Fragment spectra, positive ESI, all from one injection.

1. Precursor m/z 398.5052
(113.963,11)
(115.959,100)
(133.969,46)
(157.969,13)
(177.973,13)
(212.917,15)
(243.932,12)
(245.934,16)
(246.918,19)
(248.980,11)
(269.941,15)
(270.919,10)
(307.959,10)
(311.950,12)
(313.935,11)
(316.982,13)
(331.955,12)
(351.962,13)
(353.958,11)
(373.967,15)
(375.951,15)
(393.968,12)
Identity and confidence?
Reads as inorganic or metal-containing ion. This scan alone may not settle the call. (p = 0.73). Eluted at 17.0 min.

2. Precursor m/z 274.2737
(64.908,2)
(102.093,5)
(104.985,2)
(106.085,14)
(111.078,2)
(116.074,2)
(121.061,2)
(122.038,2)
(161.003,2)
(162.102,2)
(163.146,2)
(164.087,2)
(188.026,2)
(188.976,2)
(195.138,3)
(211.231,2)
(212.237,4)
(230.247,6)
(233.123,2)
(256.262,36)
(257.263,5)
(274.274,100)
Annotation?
C16H36NO2+; most likely C16H35NO2 as [M+H]+. No structure assigned. (p = 0.74). Eluted at 18.0 min.
Candidates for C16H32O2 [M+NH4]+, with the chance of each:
- Palmitic acid, CCCCCCCCCCCCCCCC(=O)O (0.19)
- not listed (0.81)
Annotated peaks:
- 102.093 C5H12NO+
- 106.085 C4H12NO2+
- 212.237 C14H30N+ loss of C2H6O2
- 230.247 C14H32NO+ loss of C2H4O
- 256.262 C16H34NO+ loss of H2O
- 274.274 C16H36NO2+ (precursor)

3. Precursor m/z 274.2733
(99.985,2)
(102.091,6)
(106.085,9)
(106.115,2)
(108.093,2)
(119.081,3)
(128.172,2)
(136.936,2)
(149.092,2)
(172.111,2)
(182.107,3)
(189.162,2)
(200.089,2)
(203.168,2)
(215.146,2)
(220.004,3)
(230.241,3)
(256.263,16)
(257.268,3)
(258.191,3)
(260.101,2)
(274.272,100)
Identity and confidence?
Ion formula probably C16H36NO2+. Eluted at 6.0 min.

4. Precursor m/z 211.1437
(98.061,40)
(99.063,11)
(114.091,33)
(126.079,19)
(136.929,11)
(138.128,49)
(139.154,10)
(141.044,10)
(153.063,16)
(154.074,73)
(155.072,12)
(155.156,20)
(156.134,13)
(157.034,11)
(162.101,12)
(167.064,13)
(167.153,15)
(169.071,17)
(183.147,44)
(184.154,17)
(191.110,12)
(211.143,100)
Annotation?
[M+H]+ of C11H18N2O2; a weak lead is Cyclo(proline-leucine), CC(C)CC1NC(=O)C2CCCN2C1=O or something close to it. Eluted at 5.3 min.

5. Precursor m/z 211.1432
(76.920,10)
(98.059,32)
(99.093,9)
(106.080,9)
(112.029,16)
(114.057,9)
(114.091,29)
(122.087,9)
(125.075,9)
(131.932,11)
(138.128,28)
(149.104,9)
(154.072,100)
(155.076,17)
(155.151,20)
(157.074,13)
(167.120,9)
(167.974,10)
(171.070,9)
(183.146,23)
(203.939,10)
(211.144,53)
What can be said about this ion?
Ion formula probably C11H19N2O2+. Eluted at 17.1 min.

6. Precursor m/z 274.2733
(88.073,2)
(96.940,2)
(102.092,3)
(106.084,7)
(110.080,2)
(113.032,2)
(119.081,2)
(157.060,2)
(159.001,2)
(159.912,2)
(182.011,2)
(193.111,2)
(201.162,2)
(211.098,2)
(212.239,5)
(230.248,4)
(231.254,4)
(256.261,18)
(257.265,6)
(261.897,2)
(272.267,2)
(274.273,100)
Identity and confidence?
C16H36NO2+; most likely C16H35NO2 as [M+H]+. No structure assigned. (p = 0.85). Eluted at 14.0 min.
Candidates, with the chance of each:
- Palmitic acid, CCCCCCCCCCCCCCCC(=O)O as [M+NH4]+ (0.19)
- Lauryldiethanolamine, CCCCCCCCCCCCN(CCO)CCO as [M+H]+ (0.08)
- not listed (0.73)
Annotated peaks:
- 102.092 C5H12NO+
- 212.239 C14H30N+ loss of C2H6O2
- 230.248 C14H32NO+ loss of C2H4O
- 256.261 C16H34NO+ loss of H2O
- 274.273 C16H36NO2+ (precursor)

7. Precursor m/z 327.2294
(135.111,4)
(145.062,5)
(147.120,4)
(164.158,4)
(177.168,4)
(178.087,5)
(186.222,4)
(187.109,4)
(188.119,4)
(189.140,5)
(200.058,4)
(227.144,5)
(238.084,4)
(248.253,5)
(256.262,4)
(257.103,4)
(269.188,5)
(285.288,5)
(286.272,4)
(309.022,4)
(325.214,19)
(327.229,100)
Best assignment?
Ion formula probably C20H32NaO2+. This ion alone may not settle the call. Eluted at 6.6 min.

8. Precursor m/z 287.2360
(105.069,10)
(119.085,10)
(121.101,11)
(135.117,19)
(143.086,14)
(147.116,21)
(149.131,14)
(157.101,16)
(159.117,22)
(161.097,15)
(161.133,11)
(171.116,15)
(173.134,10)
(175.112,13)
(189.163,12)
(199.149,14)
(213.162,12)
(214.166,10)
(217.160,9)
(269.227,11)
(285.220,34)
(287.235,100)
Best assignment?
Composition C20H31O+; not identified further. (p = 0.99). Eluted at 2.9 min.
Annotated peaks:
- 105.069 C8H9+
- 119.085 C9H11+
- 121.101 C9H13+
- 135.117 C10H15+
- 143.086 C11H11+
- 147.116 C11H15+
- 149.131 C11H17+
- 157.101 C12H13+
- 159.117 C12H15+
- 161.097 C11H13O+
- 161.133 C12H17+
- 171.116 C13H15+
- 173.134 C13H17+
- 175.112 C12H15O+
- 189.163 C14H21+ loss of C6H10O
- 199.149 C15H19+ loss of C5H12O
- 213.162 C16H21+ loss of C4H10O
- 217.160 C15H21O+ loss of C5H10
- 269.227 C20H29+ loss of H2O
- 287.235 C20H31O+ (precursor)

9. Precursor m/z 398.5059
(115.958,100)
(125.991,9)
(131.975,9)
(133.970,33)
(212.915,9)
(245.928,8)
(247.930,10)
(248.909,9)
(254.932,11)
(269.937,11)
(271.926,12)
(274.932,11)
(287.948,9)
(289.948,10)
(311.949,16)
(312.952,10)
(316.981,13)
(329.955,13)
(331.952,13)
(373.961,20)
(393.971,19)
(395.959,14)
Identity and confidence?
Reads as inorganic or metal-containing ion. (p = 0.80). Eluted at 12.9 min.

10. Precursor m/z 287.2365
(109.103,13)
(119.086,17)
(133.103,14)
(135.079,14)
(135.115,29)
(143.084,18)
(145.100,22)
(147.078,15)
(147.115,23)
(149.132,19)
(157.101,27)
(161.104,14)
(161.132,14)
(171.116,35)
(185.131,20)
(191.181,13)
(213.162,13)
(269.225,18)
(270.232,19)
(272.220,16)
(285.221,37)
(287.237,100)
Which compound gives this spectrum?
Composition C20H31O+; not identified further. (p = 1.00). Eluted at 18.9 min.
Annotated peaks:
- 119.086 C9H11+
- 133.103 C10H13+
- 135.079 C9H11O+
- 143.084 C11H11+
- 145.100 C11H13+
- 147.115 C11H15+
- 149.132 C11H17+
- 157.101 C12H13+
- 161.132 C12H17+
- 171.116 C13H15+
- 185.131 C14H17+
- 191.181 C14H23+ loss of C6H8O
- 213.162 C16H21+ loss of C4H10O
- 269.225 C20H29+ loss of H2O
- 287.237 C20H31O+ (precursor)

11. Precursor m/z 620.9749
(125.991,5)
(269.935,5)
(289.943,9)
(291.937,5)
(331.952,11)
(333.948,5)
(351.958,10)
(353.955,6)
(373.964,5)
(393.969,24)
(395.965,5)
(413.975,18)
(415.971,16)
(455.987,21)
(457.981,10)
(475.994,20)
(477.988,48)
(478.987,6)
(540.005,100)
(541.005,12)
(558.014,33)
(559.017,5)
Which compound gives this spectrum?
Reads as inorganic or metal-containing ion. (p = 0.80). Eluted at 5.5 min.

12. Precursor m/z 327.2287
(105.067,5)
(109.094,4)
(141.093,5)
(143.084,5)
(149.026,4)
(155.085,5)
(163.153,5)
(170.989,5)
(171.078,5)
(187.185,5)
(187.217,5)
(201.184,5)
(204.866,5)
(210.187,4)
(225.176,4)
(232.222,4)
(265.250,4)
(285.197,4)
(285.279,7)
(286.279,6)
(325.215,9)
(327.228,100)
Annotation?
Ion formula probably C20H32NaO2+. This ion alone may not settle the call. Eluted at 14.6 min.

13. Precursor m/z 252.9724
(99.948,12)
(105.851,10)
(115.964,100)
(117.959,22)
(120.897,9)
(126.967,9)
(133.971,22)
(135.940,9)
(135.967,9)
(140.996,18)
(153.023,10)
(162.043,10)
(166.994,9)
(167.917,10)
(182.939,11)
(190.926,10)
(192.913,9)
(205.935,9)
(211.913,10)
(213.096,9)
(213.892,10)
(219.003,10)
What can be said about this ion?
Reads as inorganic or metal-containing ion. This scan alone may not settle the call. (p = 0.76). Eluted at 4.0 min.

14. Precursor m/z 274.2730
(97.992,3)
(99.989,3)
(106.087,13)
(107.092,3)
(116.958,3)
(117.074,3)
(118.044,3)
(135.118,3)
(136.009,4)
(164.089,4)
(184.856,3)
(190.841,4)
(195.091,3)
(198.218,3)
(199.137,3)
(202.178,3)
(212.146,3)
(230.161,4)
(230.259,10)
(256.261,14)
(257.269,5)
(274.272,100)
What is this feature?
Ion formula probably C16H36NO2+. Eluted at 10.0 min.

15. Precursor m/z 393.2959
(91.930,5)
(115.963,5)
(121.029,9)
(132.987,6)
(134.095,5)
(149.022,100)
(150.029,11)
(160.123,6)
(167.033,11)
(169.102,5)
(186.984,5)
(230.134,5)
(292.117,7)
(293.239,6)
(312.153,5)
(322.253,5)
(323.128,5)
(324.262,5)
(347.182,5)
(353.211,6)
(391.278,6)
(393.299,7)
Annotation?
Ion formula probably C24H39O4+. What was isolated is the M+2 isotope of that ion. (p = 0.51). Eluted at 19.0 min.

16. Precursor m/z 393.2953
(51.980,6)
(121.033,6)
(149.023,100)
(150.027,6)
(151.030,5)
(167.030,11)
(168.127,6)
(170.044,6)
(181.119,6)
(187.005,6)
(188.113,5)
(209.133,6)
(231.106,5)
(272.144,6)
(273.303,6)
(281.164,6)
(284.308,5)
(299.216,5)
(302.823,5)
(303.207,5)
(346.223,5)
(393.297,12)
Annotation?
Ion formula probably C22H42NaO4+. This scan alone may not settle the call. Eluted at 7.0 min.

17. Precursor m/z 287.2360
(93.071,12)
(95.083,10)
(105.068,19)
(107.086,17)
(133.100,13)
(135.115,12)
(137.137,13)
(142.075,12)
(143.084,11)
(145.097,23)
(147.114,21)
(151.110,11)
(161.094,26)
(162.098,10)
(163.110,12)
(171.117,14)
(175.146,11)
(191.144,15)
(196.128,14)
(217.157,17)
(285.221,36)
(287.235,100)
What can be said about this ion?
Composition C20H31O+; not identified further. Eluted at 14.9 min.

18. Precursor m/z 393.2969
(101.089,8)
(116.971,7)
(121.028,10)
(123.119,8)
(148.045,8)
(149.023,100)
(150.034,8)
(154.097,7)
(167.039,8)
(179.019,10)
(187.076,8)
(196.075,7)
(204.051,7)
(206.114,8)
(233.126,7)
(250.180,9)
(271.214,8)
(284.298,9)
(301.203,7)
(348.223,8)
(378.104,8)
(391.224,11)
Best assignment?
Ion formula probably C22H42NaO4+. This scan alone may not settle the call. Eluted at 3.0 min.

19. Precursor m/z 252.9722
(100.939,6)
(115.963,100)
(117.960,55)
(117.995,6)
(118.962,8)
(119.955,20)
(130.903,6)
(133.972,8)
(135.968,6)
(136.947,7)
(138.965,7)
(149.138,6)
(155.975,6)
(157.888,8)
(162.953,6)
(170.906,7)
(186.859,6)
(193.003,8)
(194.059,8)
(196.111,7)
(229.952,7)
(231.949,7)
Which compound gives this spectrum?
Reads as inorganic or metal-containing ion. This scan alone may not settle the call. (p = 0.74). Eluted at 16.0 min.

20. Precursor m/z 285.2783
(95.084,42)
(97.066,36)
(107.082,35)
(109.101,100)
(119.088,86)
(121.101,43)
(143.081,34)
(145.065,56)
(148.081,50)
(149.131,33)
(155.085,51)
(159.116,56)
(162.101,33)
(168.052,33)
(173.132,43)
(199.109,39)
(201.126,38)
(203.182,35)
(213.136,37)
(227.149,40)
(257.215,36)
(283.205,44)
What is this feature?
Ion formula probably C18H37O2+. Some main peaks are unassigned, so the spectrum may be mixed. Eluted at 6.8 min.

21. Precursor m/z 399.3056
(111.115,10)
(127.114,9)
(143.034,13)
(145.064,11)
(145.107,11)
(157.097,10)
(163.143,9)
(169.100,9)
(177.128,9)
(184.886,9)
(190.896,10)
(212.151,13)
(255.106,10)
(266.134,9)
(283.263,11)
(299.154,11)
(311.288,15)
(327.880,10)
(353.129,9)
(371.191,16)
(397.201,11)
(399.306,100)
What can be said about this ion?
Ion formula probably C28H40Na+. This ion alone may not settle the call. Some main peaks are unassigned, so the spectrum may be mixed. Eluted at 14.9 min.

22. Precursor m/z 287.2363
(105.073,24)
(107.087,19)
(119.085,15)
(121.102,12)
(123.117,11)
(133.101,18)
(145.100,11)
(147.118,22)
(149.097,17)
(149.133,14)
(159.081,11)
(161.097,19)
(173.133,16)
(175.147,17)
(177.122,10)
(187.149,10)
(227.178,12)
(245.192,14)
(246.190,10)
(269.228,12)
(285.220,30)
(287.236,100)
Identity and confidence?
Composition C20H31O+; not identified further. (p = 1.00). Eluted at 10.9 min.
Annotated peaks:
- 107.087 C8H11+
- 119.085 C9H11+
- 121.102 C9H13+
- 123.117 C9H15+
- 133.101 C10H13+
- 145.100 C11H13+
- 147.118 C11H15+
- 149.097 C10H13O+
- 149.133 C11H17+
- 159.081 C11H11O+
- 161.097 C11H13O+
- 173.133 C13H17+
- 175.147 C13H19+
- 187.149 C14H19+
- 227.178 C17H23+ loss of C3H8O
- 245.192 C17H25O+ loss of C3H6
- 269.228 C20H29+ loss of H2O
- 287.236 C20H31O+ (precursor)

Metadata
Mass spectrometer: maXis
Run type: blank
Title: Cave Bacteria Metabolic Profiling
